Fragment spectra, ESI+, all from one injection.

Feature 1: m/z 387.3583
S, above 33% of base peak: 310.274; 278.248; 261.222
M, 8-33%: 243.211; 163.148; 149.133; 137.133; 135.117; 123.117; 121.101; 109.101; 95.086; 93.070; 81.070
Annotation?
Tentative composition C22H47N2O3+. Another ion of the same compound would help confirm this. Retention time: 10.3 min.
Peaks:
- 81.070 = C6H9+
- 93.070 = C7H9+
- 95.086 = C7H11+
- 109.101 = C8H13+
- 121.101 = C9H13+
- 123.117 = C9H15+
- 135.117 = C10H15+
- 137.133 = C10H17+
- 149.133 = C11H17+
- 163.148 = C12H19+
- 310.274 = C19H36NO2+ loss of C3H11NO

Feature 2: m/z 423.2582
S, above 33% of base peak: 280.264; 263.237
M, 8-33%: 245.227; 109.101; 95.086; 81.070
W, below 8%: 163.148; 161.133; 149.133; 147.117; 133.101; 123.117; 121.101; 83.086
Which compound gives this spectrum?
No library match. No formula scored well. Low-mass fragments fit 163.148 C12H19+, 133.101 C10H13+, 123.117 C9H15+, 109.101 C8H13+, 95.086 C7H11+, 83.086 C6H11+, 81.070 C6H9+. Retention time: 10.5 min.

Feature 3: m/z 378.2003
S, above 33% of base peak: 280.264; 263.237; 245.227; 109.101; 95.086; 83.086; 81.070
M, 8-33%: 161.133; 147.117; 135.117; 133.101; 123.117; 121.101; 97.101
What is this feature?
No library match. No formula scored well. Low-mass fragments fit 161.133 C12H17+, 147.117 C11H15+, 135.117 C10H15+, 133.101 C10H13+, 123.117 C9H15+, 121.101 C9H13+, 109.101 C8H13+, 97.101 C7H13+, 95.086 C7H11+, 83.086 C6H11+, 81.070 C6H9+. Retention time: 10.4 min.

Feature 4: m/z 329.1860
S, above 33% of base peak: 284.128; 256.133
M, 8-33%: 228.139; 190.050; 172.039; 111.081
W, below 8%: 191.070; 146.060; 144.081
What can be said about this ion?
C19H25N2O3+; most likely C19H24N2O3 as [M+H]+. No structure assigned. Retention time: 10.0 min.
Peaks:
- 111.081 = C7H11O+
- 144.081 = C10H10N+ loss of C9H15NO3
- 146.060 = C9H8NO+ loss of C10H17NO2
- 172.039 = C10H6NO2+ loss of C9H19NO
- 190.050 = C10H8NO3+ loss of C9H17N
- 191.070 = C11H11O3+ loss of C8H14N2
- 228.139 = C15H18NO+ loss of C4H7NO2
- 256.133 = C16H18NO2+ loss of C3H7NO
- 284.128 = C17H18NO3+ loss of C2H7N

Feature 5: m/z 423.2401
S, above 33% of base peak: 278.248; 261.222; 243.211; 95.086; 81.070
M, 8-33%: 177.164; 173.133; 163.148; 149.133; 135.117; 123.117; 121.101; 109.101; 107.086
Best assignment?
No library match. No formula scored well. Low-mass fragments fit 173.133 C13H17+, 163.148 C12H19+, 149.133 C11H17+, 135.117 C10H15+, 123.117 C9H15+, 121.101 C9H13+, 109.101 C8H13+, 107.086 C8H11+, 95.086 C7H11+, 81.070 C6H9+. Retention time: 10.2 min.

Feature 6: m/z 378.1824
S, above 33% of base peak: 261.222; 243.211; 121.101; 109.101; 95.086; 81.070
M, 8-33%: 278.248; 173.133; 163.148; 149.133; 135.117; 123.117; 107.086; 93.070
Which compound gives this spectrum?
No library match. Formula candidates: C20H29NO4P+ 0.10. Low-mass fragments fit 173.133 C13H17+, 163.148 C12H19+, 149.133 C11H17+, 135.117 C10H15+, 123.117 C9H15+, 121.101 C9H13+, 109.101 C8H13+, 107.086 C8H11+, 95.086 C7H11+, 93.070 C7H9+, 81.070 C6H9+. Retention time: 10.2 min.

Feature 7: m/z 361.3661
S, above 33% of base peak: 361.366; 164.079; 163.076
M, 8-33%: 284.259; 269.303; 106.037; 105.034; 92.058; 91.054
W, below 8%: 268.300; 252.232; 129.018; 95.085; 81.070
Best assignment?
The ion is C25H46N+. What was isolated is the M+1 isotope of that ion. Retention time: 10.5 min.

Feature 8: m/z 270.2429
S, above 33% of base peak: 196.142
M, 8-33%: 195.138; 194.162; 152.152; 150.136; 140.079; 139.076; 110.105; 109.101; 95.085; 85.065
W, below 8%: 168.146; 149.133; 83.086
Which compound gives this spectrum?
C16H32NO2+; most likely C16H28O2 as [M+NH4]+. No structure assigned. Retention time: 9.9 min.

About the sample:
Source given for the study: environmental samples
Acquired on: Q Exactive
Study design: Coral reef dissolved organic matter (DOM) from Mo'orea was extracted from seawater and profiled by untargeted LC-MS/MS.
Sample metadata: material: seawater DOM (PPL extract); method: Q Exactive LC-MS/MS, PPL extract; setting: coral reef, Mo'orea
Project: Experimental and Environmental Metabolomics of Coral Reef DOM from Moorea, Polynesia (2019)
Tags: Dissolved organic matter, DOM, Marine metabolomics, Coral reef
